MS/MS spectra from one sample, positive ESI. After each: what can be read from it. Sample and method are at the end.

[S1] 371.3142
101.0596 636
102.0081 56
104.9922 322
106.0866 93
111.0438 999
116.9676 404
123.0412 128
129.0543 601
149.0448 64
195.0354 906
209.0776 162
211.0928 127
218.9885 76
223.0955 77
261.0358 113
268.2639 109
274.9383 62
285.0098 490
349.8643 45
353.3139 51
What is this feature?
Tentatively Di(2-ethylhexyl) adipate, CCCCC(CC)COC(=O)CCCCC(=O)OCC(CC)CCCC or a related isomer (C22H42O4, [M+H]+). tR 86.5 min.

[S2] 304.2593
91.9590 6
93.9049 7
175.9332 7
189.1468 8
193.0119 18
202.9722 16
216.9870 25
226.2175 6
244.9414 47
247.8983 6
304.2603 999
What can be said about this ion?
Ion formula C18H35NNaO+; adduct and structure open. Another ion of the same compound would help confirm this. tR 87.1 min.

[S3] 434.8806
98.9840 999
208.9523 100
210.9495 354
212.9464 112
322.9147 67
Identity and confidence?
Reads as inorganic or metal-containing ion. (p = 0.80). tR 86.2 min.

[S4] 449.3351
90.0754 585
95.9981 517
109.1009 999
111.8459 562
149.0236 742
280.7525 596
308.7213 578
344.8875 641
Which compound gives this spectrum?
Best ion formula, uncertain: C26H45N2O4+. tR 85.6 min.

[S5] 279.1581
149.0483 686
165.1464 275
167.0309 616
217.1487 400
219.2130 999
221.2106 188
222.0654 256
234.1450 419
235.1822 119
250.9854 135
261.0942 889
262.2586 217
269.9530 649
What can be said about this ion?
Ion formula C16H23O4+; adduct and structure open. This scan alone may not settle the call. Some main peaks are unassigned, so the spectrum may be mixed. tR 86.8 min.

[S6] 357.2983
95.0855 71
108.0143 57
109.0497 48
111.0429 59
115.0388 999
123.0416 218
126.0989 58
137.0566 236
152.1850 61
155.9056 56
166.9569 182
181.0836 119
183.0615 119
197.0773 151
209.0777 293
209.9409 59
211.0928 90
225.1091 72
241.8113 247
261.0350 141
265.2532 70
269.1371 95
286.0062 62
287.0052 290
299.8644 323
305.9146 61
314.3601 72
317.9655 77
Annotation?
Likely formula C21H40O4 ([M+H]+, ion C21H41O4+). tR 86.0 min.

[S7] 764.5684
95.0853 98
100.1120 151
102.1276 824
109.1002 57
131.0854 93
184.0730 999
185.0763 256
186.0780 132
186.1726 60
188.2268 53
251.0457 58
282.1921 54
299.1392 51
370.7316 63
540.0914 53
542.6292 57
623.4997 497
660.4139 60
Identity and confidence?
Small ions: 131.0854 C10H11+, 109.1002 C8H13+, 102.1276 C6H16N+, 100.1120 C6H14N+, 95.0853 C7H11+. tR 87.1 min.

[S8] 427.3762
101.0595 496 C5H9O2+
111.0439 999 C6H7O2+
123.0412 57
129.0542 591 C6H9O3+
139.1109 71 C9H15O+
147.0651 66 C6H11O4+
181.0832 56
183.0628 46
185.1164 131 C10H17O3+
195.0980 61
203.1265 89 C10H19O4+
209.0777 42
223.0923 46
237.1075 42
255.1199 52
267.1208 44
295.1513 118
312.9225 92
353.1882 70
367.2130 44
Best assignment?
Likely formula C26H50O4 ([M+H]+, ion C26H51O4+). (p = 0.94). tR 86.6 min.
Structure candidates for C26H50O4 [M+H]+, most likely first: 0.21 bis(8-methylnonyl) hexanedioate, CC(C)CCCCCCCOC(=O)CCCCC(=O)OCCCCCCCC(C)C | 0.08 didecyl hexanedioate, CCCCCCCCCCOC(=O)CCCCC(=O)OCCCCCCCCCC | 0.03 bis(5-methyl-2-propan-2-ylhexyl) hexanedioate, CC(C)CCC(COC(=O)CCCCC(=O)OCC(CCC(C)C)C(C)C)C(C)C | 0.68 none of these

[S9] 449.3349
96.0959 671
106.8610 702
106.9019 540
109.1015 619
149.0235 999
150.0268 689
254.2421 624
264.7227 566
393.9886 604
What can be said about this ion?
Best ion formula, uncertain: C26H45N2O4+. This scan alone may not settle the call. tR 86.8 min.

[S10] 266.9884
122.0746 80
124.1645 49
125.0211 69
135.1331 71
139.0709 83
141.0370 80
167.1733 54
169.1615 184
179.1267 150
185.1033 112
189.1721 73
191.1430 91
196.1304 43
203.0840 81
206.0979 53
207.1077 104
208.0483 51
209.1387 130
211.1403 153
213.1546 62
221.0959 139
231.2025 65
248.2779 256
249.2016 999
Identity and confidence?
Reads as inorganic or metal-containing ion. This scan alone may not settle the call. (p = 0.78). tR 86.3 min.

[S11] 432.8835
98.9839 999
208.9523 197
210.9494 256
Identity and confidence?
Reads as inorganic or metal-containing ion. (p = 0.80). tR 86.2 min.

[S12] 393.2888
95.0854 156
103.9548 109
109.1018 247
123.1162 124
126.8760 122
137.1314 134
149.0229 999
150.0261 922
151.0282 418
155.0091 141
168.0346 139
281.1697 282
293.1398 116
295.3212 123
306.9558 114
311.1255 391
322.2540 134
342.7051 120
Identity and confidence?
Small ions: 123.1162 C9H15+, 95.0854 C7H11+. tR 87.2 min.

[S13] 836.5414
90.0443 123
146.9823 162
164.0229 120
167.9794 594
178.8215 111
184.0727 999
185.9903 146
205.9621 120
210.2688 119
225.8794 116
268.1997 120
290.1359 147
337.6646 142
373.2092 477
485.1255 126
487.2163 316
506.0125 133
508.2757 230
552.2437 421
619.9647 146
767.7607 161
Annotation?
Probably PC 38:7;O2, C46H78NO10P, as [M+H]+. tR 86.1 min.

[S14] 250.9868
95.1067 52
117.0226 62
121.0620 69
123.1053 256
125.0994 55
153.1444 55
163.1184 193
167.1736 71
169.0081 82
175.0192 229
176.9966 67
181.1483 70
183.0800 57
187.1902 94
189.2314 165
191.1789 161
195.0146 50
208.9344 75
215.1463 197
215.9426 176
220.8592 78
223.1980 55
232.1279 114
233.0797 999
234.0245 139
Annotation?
Reads as inorganic or metal-containing ion. This scan alone may not settle the call. (p = 0.78). tR 85.4 min.

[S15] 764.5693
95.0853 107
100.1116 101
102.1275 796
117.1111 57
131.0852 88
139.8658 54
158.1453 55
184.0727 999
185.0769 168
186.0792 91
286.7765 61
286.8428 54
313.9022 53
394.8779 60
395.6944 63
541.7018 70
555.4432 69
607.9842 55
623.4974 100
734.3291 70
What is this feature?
Small ions: 131.0852 C10H11+, 102.1275 C6H16N+, 100.1116 C6H14N+, 95.0853 C7H11+. tR 86.1 min.

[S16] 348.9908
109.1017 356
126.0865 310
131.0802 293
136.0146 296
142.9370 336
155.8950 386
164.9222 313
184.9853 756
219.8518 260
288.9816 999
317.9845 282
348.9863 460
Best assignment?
Reads as inorganic or metal-containing ion. (p = 0.65). tR 85.8 min.

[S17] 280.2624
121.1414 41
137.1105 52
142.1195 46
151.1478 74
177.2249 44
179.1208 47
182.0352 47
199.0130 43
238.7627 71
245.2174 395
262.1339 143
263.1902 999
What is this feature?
Ion formula C18H34NO+; adduct and structure open. This scan alone may not settle the call. Some main peaks are unassigned, so the spectrum may be mixed. tR 85.7 min.

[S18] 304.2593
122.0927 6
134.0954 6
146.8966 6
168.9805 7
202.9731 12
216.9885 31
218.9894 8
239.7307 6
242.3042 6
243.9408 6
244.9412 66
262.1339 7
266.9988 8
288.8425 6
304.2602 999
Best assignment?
Ion formula C18H35NNaO+; adduct and structure open. Another ion of the same compound would help confirm this. tR 86.0 min.

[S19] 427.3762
101.0596 570 C5H9O2+
111.0439 999 C6H7O2+
123.0411 64
129.0542 558 C6H9O3+
139.1113 72 C9H15O+
147.0649 71 C6H11O4+
181.0832 60
185.1165 96 C10H17O3+
195.0991 59
203.1277 47 C10H19O4+
255.1187 45
267.1189 55
295.1506 60
312.9211 93
What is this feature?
Likely formula C26H50O4 ([M+H]+, ion C26H51O4+). (p = 0.96). tR 85.5 min.
Structure candidates for C26H50O4 [M+H]+, most likely first: 0.21 bis(8-methylnonyl) hexanedioate, CC(C)CCCCCCCOC(=O)CCCCC(=O)OCCCCCCCC(C)C | 0.08 didecyl hexanedioate, CCCCCCCCCCOC(=O)CCCCC(=O)OCCCCCCCCCC | 0.03 bis(5-methyl-2-propan-2-ylhexyl) hexanedioate, CC(C)CCC(COC(=O)CCCCC(=O)OCC(CCC(C)C)C(C)C)C(C)C | 0.68 none of these

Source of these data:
Species: Mus musculus
Instrument: LTQ Orbitrap Velos
Preparation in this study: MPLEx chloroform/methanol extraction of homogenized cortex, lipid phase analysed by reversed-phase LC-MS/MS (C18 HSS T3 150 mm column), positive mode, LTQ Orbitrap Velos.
Treatment: wild-type West Nile virus
Strain: C57BL/6J
Time: 4 days
Extract: MPLEx chloroform/methanol, lipid phase
Material: brain cortex
Method: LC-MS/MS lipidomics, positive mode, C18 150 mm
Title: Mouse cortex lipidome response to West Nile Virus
